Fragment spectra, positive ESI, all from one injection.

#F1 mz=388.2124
mass_to_charge=301.144 | i=100 | annotation=C18H21O4+ loss of C4H9NO; mass_to_charge=151.039 | i=30 | annotation=C8H7O3+; mass_to_charge=302.147 | i=12; mass_to_charge=177.091 | i=6 | annotation=C11H13O2+; mass_to_charge=193.050 | i=4
ID: Tentative composition C22H30NO5+. (p = 0.80). RT = 4.7 min

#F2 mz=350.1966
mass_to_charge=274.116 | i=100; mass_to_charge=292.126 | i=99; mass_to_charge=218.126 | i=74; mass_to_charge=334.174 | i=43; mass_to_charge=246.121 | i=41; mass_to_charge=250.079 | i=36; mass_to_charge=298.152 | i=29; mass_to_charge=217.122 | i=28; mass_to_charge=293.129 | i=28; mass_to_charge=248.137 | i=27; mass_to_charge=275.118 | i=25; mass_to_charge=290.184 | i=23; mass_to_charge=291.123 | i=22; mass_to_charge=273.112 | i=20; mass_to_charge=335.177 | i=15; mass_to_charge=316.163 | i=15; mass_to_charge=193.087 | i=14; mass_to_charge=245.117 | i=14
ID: Tentative composition C19H28NO5+. Some main peaks are unassigned, so the spectrum may be mixed. RT = 4.7 min

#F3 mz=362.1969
mass_to_charge=257.118 | i=100 | annotation=C16H17O3+; mass_to_charge=215.071 | i=83 | annotation=C13H11O3+; mass_to_charge=258.121 | i=11; mass_to_charge=285.149 | i=11 | annotation=C18H21O3+ loss of C2H7NO2; mass_to_charge=239.107 | i=8; mass_to_charge=216.075 | i=6; mass_to_charge=71.050 | i=6 | annotation=C4H7O+; mass_to_charge=327.160 | i=4; mass_to_charge=229.123 | i=4; mass_to_charge=99.044 | i=3; mass_to_charge=97.065 | i=3; mass_to_charge=243.102 | i=2; mass_to_charge=233.081 | i=2; mass_to_charge=285.115 | i=2; mass_to_charge=242.093 | i=2
ID: Likely formula C20H24O5 ([M+NH4]+, ion C20H28NO5+). (p = 0.85). RT = 4.8 min.
Ranked candidates for C20H24O5 [M+NH4]+: CC(C)=CCC(OC(=O)C(C)C)c1coc(-c2cc(O)ccc2O)c1: 0.10; not listed: 0.90

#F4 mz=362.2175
mass_to_charge=99.044 | i=100 | annotation=C5H7O2+; mass_to_charge=97.065 | i=90 | annotation=C6H9O+; mass_to_charge=113.060 | i=54 | annotation=C6H9O2+; mass_to_charge=107.967 | i=49; mass_to_charge=101.060 | i=39 | annotation=C5H9O2+; mass_to_charge=111.081 | i=34 | annotation=C7H11O+; mass_to_charge=71.050 | i=31 | annotation=C4H7O+; mass_to_charge=69.070 | i=27 | annotation=C5H9+; mass_to_charge=57.034 | i=27 | annotation=C3H5O+; mass_to_charge=123.081 | i=25; mass_to_charge=257.118 | i=25; mass_to_charge=55.055 | i=24 | annotation=C4H7+; mass_to_charge=85.065 | i=22 | annotation=C5H9O+; mass_to_charge=59.050 | i=21 | annotation=C3H7O+; mass_to_charge=67.055 | i=19 | annotation=C5H7+; mass_to_charge=95.086 | i=18 | annotation=C7H11+; mass_to_charge=73.065 | i=17 | annotation=C4H9O+; mass_to_charge=115.076 | i=16 | annotation=C6H11O2+
ID: Tentative composition C17H32NO7+. (p = 0.67). RT = 4.9 min

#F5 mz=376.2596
mass_to_charge=376.260 | i=100 | annotation=C21H34N3O3+ (precursor); mass_to_charge=302.187 | i=18 | annotation=C17H24N3O2+ loss of C4H10O; mass_to_charge=293.186 | i=12 | annotation=C16H25N2O3+ loss of C5H9N; mass_to_charge=209.129 | i=7 | annotation=C11H17N2O2+; mass_to_charge=57.071 | i=6 | annotation=C4H9+; mass_to_charge=303.190 | i=5; mass_to_charge=292.202 | i=5 | annotation=C16H26N3O2+ loss of C5H8O; mass_to_charge=294.189 | i=3; mass_to_charge=358.250 | i=2 | annotation=C21H32N3O2+ loss of H2O; mass_to_charge=275.176 | i=2 | annotation=C16H23N2O2+; mass_to_charge=210.113 | i=1 | annotation=C11H16NO3+; mass_to_charge=359.251 | i=1; mass_to_charge=218.129 | i=1 | annotation=C12H16N3O+; mass_to_charge=210.132 | i=1; mass_to_charge=219.112 | i=1; mass_to_charge=293.214 | i=1; mass_to_charge=276.179 | i=1; mass_to_charge=241.992 | i=1
ID: Likely CC(C)(C)C(=O)Nc1cc(NC(=O)C(C)(C)C)cc(NC(=O)C(C)(C)C)c1 (C21H33N3O3, [M+H]+). Class: Benzene and substituted derivatives. (p = 0.76). RT = 4.9 min.
Ranked candidates for C21H33N3O3 [M+H]+: CC(C)(C)C(=O)Nc1cc(NC(=O)C(C)(C)C)cc(NC(=O)C(C)(C)C)c1: 0.76; not listed: 0.24

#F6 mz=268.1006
mass_to_charge=236.074 | i=100 | annotation=C12H14NO2S+ loss of CH4O; mass_to_charge=203.095 | i=21 | annotation=C12H13NO2+•; mass_to_charge=190.086 | i=17 | annotation=C11H12NO2+ loss of C2H6OS; mass_to_charge=268.101 | i=15 | annotation=C13H18NO3S+ (precursor); mass_to_charge=218.064 | i=15 | annotation=C12H12NOS+ loss of CH6O2; mass_to_charge=208.080 | i=10 | annotation=C11H14NOS+ loss of C2H4O2; mass_to_charge=189.079 | i=10; mass_to_charge=237.077 | i=9; mass_to_charge=190.069 | i=7 | annotation=C11H12NS+ loss of C2H6O3; mass_to_charge=191.052 | i=6; mass_to_charge=219.048 | i=5 | annotation=C12H11O2S+ loss of CH7NO; mass_to_charge=194.063 | i=4; mass_to_charge=185.084 | i=4; mass_to_charge=175.100 | i=3; mass_to_charge=162.091 | i=3; mass_to_charge=123.081 | i=3; mass_to_charge=261.055 | i=3; mass_to_charge=126.930 | i=3
ID: Likely formula C13H17NO3S ([M+H]+, ion C13H18NO3S+). (p = 0.85). RT = 4.9 min

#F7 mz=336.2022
mass_to_charge=97.065 | i=100 | annotation=C6H9O+; mass_to_charge=115.076 | i=90 | annotation=C6H11O2+; mass_to_charge=101.060 | i=89 | annotation=C5H9O2+; mass_to_charge=123.081 | i=72; mass_to_charge=109.065 | i=37 | annotation=C7H9O+; mass_to_charge=99.044 | i=29 | annotation=C5H7O2+; mass_to_charge=125.060 | i=28 | annotation=C7H9O2+; mass_to_charge=169.085 | i=27 | annotation=C9H13O3+; mass_to_charge=111.044 | i=21 | annotation=C6H7O2+; mass_to_charge=95.086 | i=21 | annotation=C7H11+; mass_to_charge=59.050 | i=17 | annotation=C3H7O+; mass_to_charge=113.060 | i=16 | annotation=C6H9O2+; mass_to_charge=145.050 | i=13 | annotation=C6H9O4+; mass_to_charge=73.065 | i=13 | annotation=C4H9O+; mass_to_charge=55.055 | i=13 | annotation=C4H7+; mass_to_charge=69.070 | i=11 | annotation=C5H9+; mass_to_charge=83.049 | i=9 | annotation=C5H7O+; mass_to_charge=57.034 | i=9 | annotation=C3H5O+
ID: Likely formula C15H26O7 ([M+NH4]+, ion C15H30NO7+). (p = 0.88). RT = 4.9 min

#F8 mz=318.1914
mass_to_charge=201.103 | i=100; mass_to_charge=97.065 | i=68 | annotation=C6H9O+; mass_to_charge=113.060 | i=42 | annotation=C6H9O2+; mass_to_charge=123.117 | i=41 | annotation=C9H15+; mass_to_charge=121.065 | i=32 | annotation=C8H9O+; mass_to_charge=81.070 | i=31 | annotation=C6H9+; mass_to_charge=101.060 | i=28 | annotation=C5H9O2+; mass_to_charge=123.081 | i=27; mass_to_charge=99.044 | i=26 | annotation=C5H7O2+; mass_to_charge=125.060 | i=22 | annotation=C7H9O2+; mass_to_charge=115.076 | i=21 | annotation=C6H11O2+; mass_to_charge=99.081 | i=19 | annotation=C6H11O+; mass_to_charge=109.065 | i=14 | annotation=C7H9O+; mass_to_charge=95.086 | i=13 | annotation=C7H11+; mass_to_charge=59.050 | i=13 | annotation=C3H7O+; mass_to_charge=260.135 | i=12; mass_to_charge=111.081 | i=12 | annotation=C7H11O+; mass_to_charge=259.133 | i=12
ID: Likely formula C15H24O6 ([M+NH4]+, ion C15H28NO6+). A better scan would help confirm this. (p = 0.84). RT = 5.0 min

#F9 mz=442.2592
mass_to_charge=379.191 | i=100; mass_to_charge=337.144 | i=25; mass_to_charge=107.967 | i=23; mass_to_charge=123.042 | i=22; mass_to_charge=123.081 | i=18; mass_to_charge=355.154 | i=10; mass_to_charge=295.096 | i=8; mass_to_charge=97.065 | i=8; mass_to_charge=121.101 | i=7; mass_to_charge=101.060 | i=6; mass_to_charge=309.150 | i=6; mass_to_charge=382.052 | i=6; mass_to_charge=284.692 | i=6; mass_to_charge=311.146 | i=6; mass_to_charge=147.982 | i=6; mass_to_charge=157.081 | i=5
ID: Fragments with one fitting formula: 121.101 C9H13+. RT = 5.0 min

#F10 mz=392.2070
mass_to_charge=376.260 | i=100; mass_to_charge=305.139 | i=95 | annotation=C17H21O5+ loss of C4H9NO; mass_to_charge=347.150 | i=30 | annotation=C19H23O6+ loss of C2H7N; mass_to_charge=351.158 | i=24; mass_to_charge=259.133 | i=22 | annotation=C16H19O3+; mass_to_charge=149.024 | i=19 | annotation=C8H5O3+; mass_to_charge=287.128 | i=14 | annotation=C17H19O4+; mass_to_charge=306.143 | i=11; mass_to_charge=97.065 | i=9 | annotation=C6H9O+; mass_to_charge=205.123 | i=8 | annotation=C13H17O2+; mass_to_charge=113.060 | i=6 | annotation=C6H9O2+; mass_to_charge=123.081 | i=5; mass_to_charge=217.087 | i=5 | annotation=C13H13O3+; mass_to_charge=99.044 | i=5 | annotation=C5H7O2+; mass_to_charge=101.060 | i=5 | annotation=C5H9O2+; mass_to_charge=165.092 | i=4; mass_to_charge=241.121 | i=4; mass_to_charge=95.086 | i=4
ID: Tentative composition C21H30NO6+. (p = 0.55). RT = 5.0 min

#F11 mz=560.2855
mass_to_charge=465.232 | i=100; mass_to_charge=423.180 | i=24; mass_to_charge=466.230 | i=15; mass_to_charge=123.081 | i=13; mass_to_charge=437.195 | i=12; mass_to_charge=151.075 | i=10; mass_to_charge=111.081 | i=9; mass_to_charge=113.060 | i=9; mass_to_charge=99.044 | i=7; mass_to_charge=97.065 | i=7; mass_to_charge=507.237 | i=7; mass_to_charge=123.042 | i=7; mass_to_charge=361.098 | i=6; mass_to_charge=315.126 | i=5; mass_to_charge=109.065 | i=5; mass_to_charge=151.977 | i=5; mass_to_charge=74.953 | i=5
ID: Fragments with one fitting formula: 113.060 C6H9O2+, 111.081 C7H11O+, 109.065 C7H9O+, 99.044 C5H7O2+, 97.065 C6H9O+. RT = 5.0 min

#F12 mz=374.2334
mass_to_charge=287.128 | i=100 | annotation=C17H19O4+ loss of C5H13N; mass_to_charge=329.175 | i=84 | annotation=C20H25O4+ loss of C2H7N; mass_to_charge=269.118 | i=79; mass_to_charge=330.178 | i=42; mass_to_charge=97.065 | i=34 | annotation=C6H9O+; mass_to_charge=288.132 | i=30; mass_to_charge=251.107 | i=30; mass_to_charge=99.044 | i=25 | annotation=C5H7O2+; mass_to_charge=301.180 | i=23 | annotation=C19H25O3+ loss of C3H7NO; mass_to_charge=259.133 | i=21 | annotation=C16H19O3+; mass_to_charge=163.076 | i=20 | annotation=C10H11O2+; mass_to_charge=83.049 | i=19 | annotation=C5H7O+; mass_to_charge=177.091 | i=18 | annotation=C11H13O2+; mass_to_charge=270.122 | i=18; mass_to_charge=123.081 | i=18; mass_to_charge=109.065 | i=16 | annotation=C7H9O+; mass_to_charge=121.102 | i=16 | annotation=C9H13+; mass_to_charge=169.087 | i=15 | annotation=C9H13O3+
ID: Tentative composition C22H32NO4+. This ion alone may not settle the call. (p = 0.83). RT = 5.0 min

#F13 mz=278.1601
mass_to_charge=115.076 | i=100 | annotation=C6H11O2+; mass_to_charge=97.065 | i=97 | annotation=C6H9O+; mass_to_charge=107.967 | i=69; mass_to_charge=125.060 | i=27 | annotation=C7H9O2+; mass_to_charge=69.070 | i=19 | annotation=C5H9+; mass_to_charge=101.060 | i=16 | annotation=C5H9O2+; mass_to_charge=123.081 | i=15; mass_to_charge=57.034 | i=14 | annotation=C3H5O+; mass_to_charge=109.065 | i=12 | annotation=C7H9O+; mass_to_charge=109.102 | i=8 | annotation=C8H13+; mass_to_charge=95.086 | i=8 | annotation=C7H11+; mass_to_charge=165.092 | i=8 | annotation=C10H13O2+; mass_to_charge=55.055 | i=7 | annotation=C4H7+; mass_to_charge=113.060 | i=6 | annotation=C6H9O2+; mass_to_charge=73.065 | i=6 | annotation=C4H9O+; mass_to_charge=98.068 | i=5; mass_to_charge=99.044 | i=5 | annotation=C5H7O2+; mass_to_charge=127.076 | i=5 | annotation=C7H11O2+
ID: Likely formula C12H20O6 ([M+NH4]+, ion C12H24NO6+). (p = 0.89). RT = 5.0 min

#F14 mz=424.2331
mass_to_charge=155.071 | i=100 | annotation=C8H11O3+; mass_to_charge=305.139 | i=37 | annotation=C17H21O5+; mass_to_charge=127.076 | i=12 | annotation=C7H11O2+; mass_to_charge=277.143 | i=11 | annotation=C16H21O4+; mass_to_charge=95.049 | i=11 | annotation=C6H7O+; mass_to_charge=123.081 | i=8; mass_to_charge=85.065 | i=6 | annotation=C5H9O+; mass_to_charge=107.967 | i=6; mass_to_charge=156.075 | i=5; mass_to_charge=67.055 | i=4 | annotation=C5H7+; mass_to_charge=97.065 | i=4; mass_to_charge=111.081 | i=4; mass_to_charge=263.091 | i=3; mass_to_charge=115.075 | i=3; mass_to_charge=319.155 | i=3; mass_to_charge=117.919 | i=3; mass_to_charge=99.044 | i=3; mass_to_charge=206.184 | i=3
ID: Likely formula C22H30O7 ([M+NH4]+, ion C22H34NO7+). A better scan would help confirm this. (p = 0.75). RT = 5.0 min

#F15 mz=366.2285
mass_to_charge=289.144 | i=100 | annotation=C17H21O4+ loss of C3H11NO; mass_to_charge=155.070 | i=47 | annotation=C8H11O3+; mass_to_charge=247.096 | i=16; mass_to_charge=290.147 | i=10; mass_to_charge=127.076 | i=10 | annotation=C7H11O2+; mass_to_charge=95.049 | i=8 | annotation=C6H7O+; mass_to_charge=193.086 | i=7 | annotation=C11H13O3+; mass_to_charge=229.086 | i=6; mass_to_charge=289.176 | i=5; mass_to_charge=85.065 | i=5 | annotation=C5H9O+; mass_to_charge=203.107 | i=4 | annotation=C13H15O2+; mass_to_charge=74.021 | i=4; mass_to_charge=190.776 | i=3
ID: Likely formula C20H28O5 ([M+NH4]+, ion C20H32NO5+). (p = 0.71). RT = 5.0 min

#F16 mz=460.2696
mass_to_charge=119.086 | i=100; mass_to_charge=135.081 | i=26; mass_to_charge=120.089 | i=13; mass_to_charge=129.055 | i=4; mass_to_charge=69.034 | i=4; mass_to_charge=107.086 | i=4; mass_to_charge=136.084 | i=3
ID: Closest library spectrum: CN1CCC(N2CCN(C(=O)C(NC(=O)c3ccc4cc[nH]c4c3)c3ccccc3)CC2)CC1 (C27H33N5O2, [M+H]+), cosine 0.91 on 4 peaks; too weak to name it. Fragments with one fitting formula: 135.081 C9H11O+, 119.086 C9H11+. RT = 5.1 min

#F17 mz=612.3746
mass_to_charge=89.060 | i=100 | annotation=C4H9O2+; mass_to_charge=121.065 | i=91 | annotation=C8H9O+; mass_to_charge=105.070 | i=80 | annotation=C8H9+; mass_to_charge=133.086 | i=46 | annotation=C6H13O3+; mass_to_charge=147.081 | i=17 | annotation=C10H11O+; mass_to_charge=165.091 | i=14 | annotation=C10H13O2+; mass_to_charge=131.086 | i=13 | annotation=C10H11+; mass_to_charge=87.044 | i=11 | annotation=C4H7O2+; mass_to_charge=269.153 | i=9; mass_to_charge=119.049 | i=8 | annotation=C8H7O+; mass_to_charge=107.967 | i=8; mass_to_charge=149.095 | i=7 | annotation=C10H13O+; mass_to_charge=73.065 | i=6 | annotation=C4H9O+; mass_to_charge=383.824 | i=6; mass_to_charge=93.070 | i=5 | annotation=C7H9+; mass_to_charge=226.932 | i=5; mass_to_charge=163.156 | i=4; mass_to_charge=73.029 | i=4 | annotation=C3H5O2+
ID: Likely formula C32H50O10 ([M+NH4]+, ion C32H54NO10+). (p = 0.88). RT = 5.1 min.
Ranked candidates for C32H50O10 [M+NH4]+: CC(c1ccccc1)c1ccc(OCCOCCOCCOCCOCCOCCOCCOCCOCCO)cc1 (in silico): 0.09; OCCOCCOCCOCCOCCOCCOCCOCCOCCOc1ccccc1CCc1ccccc1 (in silico): 0.03; not listed: 0.88

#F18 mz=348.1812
mass_to_charge=289.144 | i=100 | annotation=C17H21O4+ loss of C2H5NO; mass_to_charge=193.086 | i=41 | annotation=C11H13O3+; mass_to_charge=271.133 | i=32 | annotation=C17H19O3+ loss of C2H7NO2; mass_to_charge=313.143 | i=28 | annotation=C19H21O4+ loss of H2O + NH3; mass_to_charge=243.139 | i=25 | annotation=C16H19O2+; mass_to_charge=285.149 | i=23 | annotation=C18H21O3+ loss of CH5NO2; mass_to_charge=169.086 | i=16 | annotation=C9H13O3+; mass_to_charge=219.102 | i=13 | annotation=C13H15O3+; mass_to_charge=290.147 | i=12; mass_to_charge=247.097 | i=12 | annotation=C14H15O4+; mass_to_charge=229.087 | i=9 | annotation=C14H13O3+; mass_to_charge=261.148 | i=9 | annotation=C16H21O3+ loss of C3H5NO2; mass_to_charge=97.065 | i=8 | annotation=C6H9O+; mass_to_charge=95.086 | i=5 | annotation=C7H11+; mass_to_charge=113.061 | i=5 | annotation=C6H9O2+; mass_to_charge=109.066 | i=5 | annotation=C7H9O+; mass_to_charge=312.951 | i=5; mass_to_charge=51.938 | i=4
ID: Likely formula C19H22O5 ([M+NH4]+, ion C19H26NO5+). (p = 0.87). RT = 5.1 min

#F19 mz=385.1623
mass_to_charge=385.163 | i=100 | annotation=C20H26NaO6+ (precursor); mass_to_charge=315.121 | i=10 | annotation=C16H20NaO5+ loss of C4H6O; mass_to_charge=297.111 | i=10 | annotation=C16H18NaO4+ loss of C4H8O2; mass_to_charge=285.134 | i=6 | annotation=C14H21O6+; mass_to_charge=123.042 | i=6 | annotation=C5H8NaO2+; mass_to_charge=218.079 | i=5; mass_to_charge=200.183 | i=5; mass_to_charge=170.787 | i=5
ID: Tentative composition C20H26NaO6+. (p = 0.86). RT = 5.2 min.
Ranked candidates for C20H26O6 [M+Na]+: C=C1C(=O)OC2C=C(C)C(=O)C3OC3C(C)(C)CC(OC(=O)C(C)C)C12: 0.10; C=C1C(=O)OC2C=C(C)C(=O)C=CC(C)(OC)CC(OC(=O)C(C)C)C12: 0.06; C=C1C(=O)CC2C(=C)C(=O)OC2C=C(COC(=O)C(C)C)CCC1OC: 0.06; not listed: 0.78

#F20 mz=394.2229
mass_to_charge=261.113 | i=100 | annotation=C15H17O4+; mass_to_charge=127.039 | i=38 | annotation=C6H7O3+; mass_to_charge=376.260 | i=18; mass_to_charge=219.066 | i=11 | annotation=C12H11O4+; mass_to_charge=97.065 | i=10 | annotation=C6H9O+; mass_to_charge=123.081 | i=9; mass_to_charge=273.113 | i=8; mass_to_charge=262.116 | i=8; mass_to_charge=89.060 | i=8; mass_to_charge=233.118 | i=7 | annotation=C14H17O3+; mass_to_charge=360.125 | i=6; mass_to_charge=99.044 | i=6 | annotation=C5H7O2+; mass_to_charge=197.768 | i=6; mass_to_charge=127.847 | i=5; mass_to_charge=54.956 | i=5
ID: Likely formula C21H28O6 ([M+NH4]+, ion C21H32NO6+). (p = 0.85). RT = 5.2 min

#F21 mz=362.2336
mass_to_charge=276.132 | i=100; mass_to_charge=261.112 | i=49 | annotation=C15H17O4+; mass_to_charge=127.039 | i=35 | annotation=C6H7O3+; mass_to_charge=275.128 | i=32 | annotation=C16H19O4+ loss of C5H13N; mass_to_charge=318.179 | i=31; mass_to_charge=219.066 | i=23 | annotation=C12H11O4+; mass_to_charge=262.116 | i=22; mass_to_charge=277.134 | i=17; mass_to_charge=233.117 | i=17 | annotation=C14H17O3+; mass_to_charge=303.161 | i=16 | annotation=C18H23O4+ loss of C3H9N; mass_to_charge=97.065 | i=10 | annotation=C6H9O+; mass_to_charge=101.060 | i=10 | annotation=C5H9O2+; mass_to_charge=220.069 | i=9; mass_to_charge=99.044 | i=9 | annotation=C5H7O2+; mass_to_charge=71.049 | i=8 | annotation=C4H7O+; mass_to_charge=261.148 | i=8 | annotation=C16H21O3+; mass_to_charge=319.180 | i=8; mass_to_charge=123.081 | i=7
ID: Tentative composition C21H32NO4+. The call may need more than this one scan. (p = 0.62). RT = 5.2 min

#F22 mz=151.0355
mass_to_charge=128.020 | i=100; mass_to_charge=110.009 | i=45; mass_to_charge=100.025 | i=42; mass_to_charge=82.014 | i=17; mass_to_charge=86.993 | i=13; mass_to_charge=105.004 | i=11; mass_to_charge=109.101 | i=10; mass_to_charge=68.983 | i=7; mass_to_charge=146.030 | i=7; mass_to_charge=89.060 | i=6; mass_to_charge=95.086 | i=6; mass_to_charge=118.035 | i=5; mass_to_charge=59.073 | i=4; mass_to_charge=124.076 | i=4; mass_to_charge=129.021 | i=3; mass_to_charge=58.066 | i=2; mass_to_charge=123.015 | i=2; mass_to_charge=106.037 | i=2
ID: Probably not a sample metabolite as such: magnesium adduct ion, MgC5H7N2O2+. (p = 0.79). RT = 5.2 min

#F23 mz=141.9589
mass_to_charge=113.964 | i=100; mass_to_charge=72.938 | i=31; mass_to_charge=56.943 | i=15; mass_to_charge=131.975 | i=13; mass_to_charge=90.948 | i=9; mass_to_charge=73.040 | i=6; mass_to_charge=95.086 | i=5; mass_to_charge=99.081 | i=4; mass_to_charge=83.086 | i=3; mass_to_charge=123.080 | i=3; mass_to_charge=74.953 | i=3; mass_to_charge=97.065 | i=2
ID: Reads as inorganic or metal-containing ion. (p = 0.80). RT = 5.2 min

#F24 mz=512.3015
mass_to_charge=383.186 | i=100 | annotation=C23H27O5+; mass_to_charge=384.189 | i=49; mass_to_charge=425.232 | i=30 | annotation=C26H33O5+ loss of C4H9NO; mass_to_charge=341.139 | i=28 | annotation=C20H21O5+; mass_to_charge=193.087 | i=26 | annotation=C11H13O3+; mass_to_charge=426.238 | i=21; mass_to_charge=259.133 | i=17 | annotation=C16H19O3+; mass_to_charge=205.086 | i=11 | annotation=C12H13O3+; mass_to_charge=342.142 | i=9; mass_to_charge=189.092 | i=8 | annotation=C12H13O2+; mass_to_charge=231.138 | i=7 | annotation=C15H19O2+; mass_to_charge=220.147 | i=7; mass_to_charge=89.060 | i=6; mass_to_charge=137.060 | i=5 | annotation=C8H9O2+; mass_to_charge=384.145 | i=5 | annotation=C21H22NO6+; mass_to_charge=133.087 | i=5; mass_to_charge=385.189 | i=5; mass_to_charge=178.099 | i=5
ID: Likely formula C30H38O6 ([M+NH4]+, ion C30H42NO6+). (p = 0.89). RT = 5.2 min

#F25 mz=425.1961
mass_to_charge=337.144 | i=100 | annotation=C21H21O4+ loss of C4H8O2; mass_to_charge=338.148 | i=50; mass_to_charge=383.149 | i=45 | annotation=C22H23O6+ loss of C3H6; mass_to_charge=384.152 | i=17; mass_to_charge=352.168 | i=11 | annotation=C22H24O4+•; mass_to_charge=339.156 | i=7; mass_to_charge=425.197 | i=6 | annotation=C25H29O6+ (precursor); mass_to_charge=321.149 | i=5 | annotation=C21H21O3+; mass_to_charge=382.143 | i=5; mass_to_charge=367.119 | i=5 | annotation=C21H19O6+ loss of C4H10; mass_to_charge=353.172 | i=5; mass_to_charge=385.156 | i=4; mass_to_charge=107.967 | i=4; mass_to_charge=287.163 | i=3; mass_to_charge=123.080 | i=3; mass_to_charge=368.119 | i=3; mass_to_charge=192.101 | i=3; mass_to_charge=266.188 | i=3
ID: Tentative composition C25H29O6+. (p = 0.62). RT = 5.3 min

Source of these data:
Sample origin: Homo sapiens
Mass spectrometer: Q Exactive
Material: tooth crown (enamel and dentin)
Treatment: peroxymonosulfate bleaching
Method: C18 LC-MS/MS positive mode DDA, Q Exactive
Data set: phase 3 300 human teeth samples
Accession: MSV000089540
